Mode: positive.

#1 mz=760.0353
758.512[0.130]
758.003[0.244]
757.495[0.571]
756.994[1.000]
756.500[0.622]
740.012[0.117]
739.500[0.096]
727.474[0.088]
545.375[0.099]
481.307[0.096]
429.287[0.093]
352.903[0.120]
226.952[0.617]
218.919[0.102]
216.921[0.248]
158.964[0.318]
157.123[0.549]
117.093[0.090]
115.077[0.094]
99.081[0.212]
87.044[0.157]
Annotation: By mass alone: 115.077 C6H11O2+, 87.044 C4H7O2+. No formula scored well. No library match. Elutes at 574 s.

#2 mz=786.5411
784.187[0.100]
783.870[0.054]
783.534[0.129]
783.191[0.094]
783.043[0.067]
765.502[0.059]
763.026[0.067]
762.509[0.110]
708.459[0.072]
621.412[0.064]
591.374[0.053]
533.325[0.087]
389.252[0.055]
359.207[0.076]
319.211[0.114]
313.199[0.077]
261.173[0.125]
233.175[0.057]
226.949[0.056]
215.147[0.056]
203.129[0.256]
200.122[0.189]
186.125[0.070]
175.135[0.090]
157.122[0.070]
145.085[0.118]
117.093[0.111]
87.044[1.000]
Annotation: By mass alone: 117.093 C6H13O2+, 87.044 C4H7O2+. No formula scored well. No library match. Elutes at 548 s.

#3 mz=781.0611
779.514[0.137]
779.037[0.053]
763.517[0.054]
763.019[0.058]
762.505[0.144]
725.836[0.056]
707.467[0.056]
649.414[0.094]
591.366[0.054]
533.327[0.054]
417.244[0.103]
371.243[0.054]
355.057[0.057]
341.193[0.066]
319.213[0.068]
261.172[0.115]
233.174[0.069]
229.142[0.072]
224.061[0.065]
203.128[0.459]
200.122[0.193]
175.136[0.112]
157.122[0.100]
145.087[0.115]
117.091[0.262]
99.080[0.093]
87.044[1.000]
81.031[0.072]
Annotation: By mass alone: 145.087 C7H13O3+, 87.044 C4H7O2+. No formula scored well. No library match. Elutes at 551 s.

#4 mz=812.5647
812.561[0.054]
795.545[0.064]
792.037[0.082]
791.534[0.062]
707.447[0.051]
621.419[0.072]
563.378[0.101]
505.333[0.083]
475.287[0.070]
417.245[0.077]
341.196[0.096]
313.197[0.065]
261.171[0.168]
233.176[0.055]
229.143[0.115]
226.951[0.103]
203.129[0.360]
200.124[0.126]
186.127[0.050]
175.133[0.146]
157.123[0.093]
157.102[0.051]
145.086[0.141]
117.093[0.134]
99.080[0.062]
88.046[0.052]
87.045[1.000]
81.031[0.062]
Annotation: By mass alone: 157.102 C12H13+, 87.045 C4H7O2+. No formula scored well. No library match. Elutes at 557 s.

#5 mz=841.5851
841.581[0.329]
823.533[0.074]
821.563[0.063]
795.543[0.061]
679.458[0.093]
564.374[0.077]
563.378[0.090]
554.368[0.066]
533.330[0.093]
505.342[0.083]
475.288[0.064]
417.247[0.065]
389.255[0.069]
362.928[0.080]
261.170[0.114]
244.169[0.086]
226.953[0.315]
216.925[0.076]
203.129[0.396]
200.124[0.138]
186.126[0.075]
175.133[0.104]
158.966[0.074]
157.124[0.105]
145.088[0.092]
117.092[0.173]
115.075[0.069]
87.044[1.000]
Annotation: By mass alone: 157.124 C9H17O2+, 87.044 C4H7O2+. No formula scored well. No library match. Elutes at 568 s.

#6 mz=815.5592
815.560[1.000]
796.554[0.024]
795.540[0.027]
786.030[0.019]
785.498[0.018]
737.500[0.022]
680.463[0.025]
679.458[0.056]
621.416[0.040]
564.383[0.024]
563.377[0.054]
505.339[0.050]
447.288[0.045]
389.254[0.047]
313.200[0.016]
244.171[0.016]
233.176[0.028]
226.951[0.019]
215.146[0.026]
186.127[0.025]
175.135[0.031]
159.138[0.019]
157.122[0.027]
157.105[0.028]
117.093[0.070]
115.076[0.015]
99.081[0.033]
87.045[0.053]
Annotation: By mass alone: 117.093 C6H13O2+, 87.045 C4H7O2+. No formula scored well. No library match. Elutes at 553 s.

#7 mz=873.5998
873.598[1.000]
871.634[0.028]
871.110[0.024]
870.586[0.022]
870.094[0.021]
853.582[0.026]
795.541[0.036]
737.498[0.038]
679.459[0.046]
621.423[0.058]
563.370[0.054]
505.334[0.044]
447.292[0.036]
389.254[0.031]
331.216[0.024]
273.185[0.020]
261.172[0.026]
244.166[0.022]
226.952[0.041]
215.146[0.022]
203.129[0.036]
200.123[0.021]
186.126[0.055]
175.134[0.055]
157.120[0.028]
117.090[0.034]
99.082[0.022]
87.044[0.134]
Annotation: By mass alone: 99.082 C6H11O+, 87.044 C4H7O2+. No formula scored well. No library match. Elutes at 575 s.

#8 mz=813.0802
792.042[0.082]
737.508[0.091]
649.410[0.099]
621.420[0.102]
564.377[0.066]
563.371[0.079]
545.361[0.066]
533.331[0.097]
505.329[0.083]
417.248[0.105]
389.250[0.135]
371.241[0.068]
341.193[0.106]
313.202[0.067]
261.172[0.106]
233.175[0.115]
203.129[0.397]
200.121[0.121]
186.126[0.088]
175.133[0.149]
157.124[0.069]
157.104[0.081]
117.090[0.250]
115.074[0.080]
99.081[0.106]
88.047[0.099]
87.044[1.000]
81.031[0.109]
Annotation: By mass alone: 157.124 C9H17O2+, 87.044 C4H7O2+. No formula scored well. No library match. Elutes at 556 s.

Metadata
Organism: Mus musculus
Instrument: maXis
Preparation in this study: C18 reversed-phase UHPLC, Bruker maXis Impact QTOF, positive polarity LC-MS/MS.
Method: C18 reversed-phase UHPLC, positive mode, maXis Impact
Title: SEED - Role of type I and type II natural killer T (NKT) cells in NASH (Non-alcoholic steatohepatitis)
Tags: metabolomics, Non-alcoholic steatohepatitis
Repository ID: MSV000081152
